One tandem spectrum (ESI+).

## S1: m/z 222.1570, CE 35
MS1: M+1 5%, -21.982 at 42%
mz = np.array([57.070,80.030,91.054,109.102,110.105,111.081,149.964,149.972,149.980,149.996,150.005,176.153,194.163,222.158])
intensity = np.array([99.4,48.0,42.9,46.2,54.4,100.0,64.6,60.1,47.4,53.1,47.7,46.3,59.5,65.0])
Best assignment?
Ion formula C14H21O2+; adduct and structure open. The selected precursor is its M+1 isotope peak. Observed at 814 s.

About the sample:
Species: Vibrio cholerae
Instrument: Thermo Fusion Orbitrap
Run details: strain: N16961 background; method: rp pos; material: bacterial cells; sample source: Bacterial origin; factor: mutanat
Project: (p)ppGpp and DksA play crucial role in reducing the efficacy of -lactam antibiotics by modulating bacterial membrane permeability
